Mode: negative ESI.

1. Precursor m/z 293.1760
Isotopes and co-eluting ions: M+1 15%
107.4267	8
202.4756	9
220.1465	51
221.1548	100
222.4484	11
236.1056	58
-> Likely formula C17H26O4 ([M-H]-, ion C17H25O4-). Estimated probability 0.98. RT = 702 s Energy setting: 77.
Fragment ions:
- 220.1465: C14H20O2-•
- 221.1548: C14H21O2- (loss of C3H4O2)
- 236.1056: C13H16O4-•
Structure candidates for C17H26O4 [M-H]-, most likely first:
- 0.36 CC(C)(C)C1=CC(O)(CCC(=O)O)C=C(C(C)(C)C)C1=O
- 0.04 CCOC(=O)C1=CC(O)(C(C)(C)C)C(=O)C(C(C)(C)C)=C1
- 0.04 (3,5-ditert-butyl-4-hydroxyphenyl) 3-hydroxypropanoate, CC(C)(C)c1cc(OC(=O)CCO)cc(C(C)(C)C)c1O
- 0.56 none of these

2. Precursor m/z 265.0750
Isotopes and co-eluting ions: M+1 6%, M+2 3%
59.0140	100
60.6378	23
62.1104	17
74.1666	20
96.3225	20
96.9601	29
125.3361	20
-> Likely formula C10H18O6S ([M-H]-, ion C10H17O6S-). A better scan would help confirm this. Estimated probability 0.71. RT = 703 s Energy setting: 77.
Fragment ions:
- 59.0140: C2H3O2-
- 96.9601: HO4S-

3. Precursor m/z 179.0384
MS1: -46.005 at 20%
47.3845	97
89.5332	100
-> Best ion formula, uncertain: C6H11O4S-. This ion alone may not settle the call. Some main peaks are unassigned, so the spectrum may be mixed. RT = 704 s Energy setting: 77.

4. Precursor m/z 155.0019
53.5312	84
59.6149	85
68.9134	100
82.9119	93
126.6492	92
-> Best ion formula, uncertain: C3H7O5S-. A better scan would help confirm this. Some main peaks are unassigned, so the spectrum may be mixed. RT = 704 s Energy setting: 77.

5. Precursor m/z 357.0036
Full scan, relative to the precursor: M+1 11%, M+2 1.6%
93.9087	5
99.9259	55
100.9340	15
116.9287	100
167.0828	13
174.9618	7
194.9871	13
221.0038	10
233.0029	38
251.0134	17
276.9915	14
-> Reads as inorganic or metal-containing ion. Estimated probability 0.80. RT = 704 s Energy setting: 77.

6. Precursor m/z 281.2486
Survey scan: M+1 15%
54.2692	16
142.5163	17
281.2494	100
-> Composition C18H33O2-; not identified further. A better scan would help confirm this. RT = 704 s Energy setting: 77.

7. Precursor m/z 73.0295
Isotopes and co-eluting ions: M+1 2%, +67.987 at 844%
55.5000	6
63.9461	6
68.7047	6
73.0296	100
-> Best ion formula, uncertain: C3H5O2-. A better scan would help confirm this. RT = 705 s Energy setting: 77.

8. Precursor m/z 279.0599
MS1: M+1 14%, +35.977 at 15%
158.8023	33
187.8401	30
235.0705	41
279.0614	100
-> Composition C10H12N2NaO6-; not identified further. This ion alone may not settle the call. RT = 705 s Energy setting: 77.

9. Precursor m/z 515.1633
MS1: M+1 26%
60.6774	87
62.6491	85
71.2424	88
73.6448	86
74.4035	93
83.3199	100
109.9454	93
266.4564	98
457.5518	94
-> Composition C20H27N4O12-; not identified further. This ion alone may not settle the call. Some main peaks are unassigned, so the spectrum may be mixed. RT = 706 s Energy setting: 77.

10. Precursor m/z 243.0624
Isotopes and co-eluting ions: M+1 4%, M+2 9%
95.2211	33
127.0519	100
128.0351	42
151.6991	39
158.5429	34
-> Composition C9H11N2O6-; not identified further. Class: Carboxylic acids and derivatives. Estimated probability 0.97. RT = 706 s Energy setting: 77.
Fragment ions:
- 127.0519: C5H7N2O2-
- 128.0351: C5H6NO3-

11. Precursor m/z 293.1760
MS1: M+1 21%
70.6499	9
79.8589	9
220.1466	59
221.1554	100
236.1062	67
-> Likely formula C17H26O4 ([M-H]-, ion C17H25O4-). Estimated probability 0.98. RT = 706 s Energy setting: 77.
Fragment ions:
- 220.1466: C14H20O2-•
- 221.1554: C14H21O2- (loss of C3H4O2)
- 236.1062: C13H16O4-•
Structure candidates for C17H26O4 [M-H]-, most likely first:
- 0.36 CC(C)(C)C1=CC(O)(CCC(=O)O)C=C(C(C)(C)C)C1=O
- 0.04 CCOC(=O)C1=CC(O)(C(C)(C)C)C(=O)C(C(C)(C)C)=C1
- 0.04 (3,5-ditert-butyl-4-hydroxyphenyl) 3-hydroxypropanoate, CC(C)(C)c1cc(OC(=O)CCO)cc(C(C)(C)C)c1O
- 0.56 none of these

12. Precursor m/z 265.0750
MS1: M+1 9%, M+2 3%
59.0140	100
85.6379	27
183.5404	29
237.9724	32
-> Best ion formula, uncertain: C10H17O6S-. A better scan would help confirm this. Estimated probability 0.86. RT = 707 s Energy setting: 77.
Fragment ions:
- 59.0140: C2H3O2-

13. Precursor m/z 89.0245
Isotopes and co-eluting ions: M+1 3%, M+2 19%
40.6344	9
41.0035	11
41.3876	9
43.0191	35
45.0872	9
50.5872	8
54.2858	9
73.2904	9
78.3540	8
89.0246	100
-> Composition C3H5O3-; not identified further. RT = 707 s Energy setting: 77.

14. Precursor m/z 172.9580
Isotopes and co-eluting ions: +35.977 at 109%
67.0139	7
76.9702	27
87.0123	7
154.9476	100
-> Reads as inorganic or metal-containing ion. Estimated probability 0.65. RT = 708 s Energy setting: 77.

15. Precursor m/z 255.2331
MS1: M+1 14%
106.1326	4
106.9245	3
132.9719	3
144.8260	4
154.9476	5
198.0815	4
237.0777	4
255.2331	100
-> Best ion formula, uncertain: C16H31O2-. RT = 708 s Energy setting: 77.

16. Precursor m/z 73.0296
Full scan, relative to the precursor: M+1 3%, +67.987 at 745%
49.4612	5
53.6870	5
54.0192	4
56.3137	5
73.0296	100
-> Composition C3H5O2-; not identified further. A better scan would help confirm this. RT = 709 s Energy setting: 77.

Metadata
Organism or sample type: Escherichia coli
Mass spectrometer: Thermo Orbitrap Exploris 240
Sample: material: bacterial cell pellet; time: 4 h; strain: clinical isolate; treatment: untreated growth control
Data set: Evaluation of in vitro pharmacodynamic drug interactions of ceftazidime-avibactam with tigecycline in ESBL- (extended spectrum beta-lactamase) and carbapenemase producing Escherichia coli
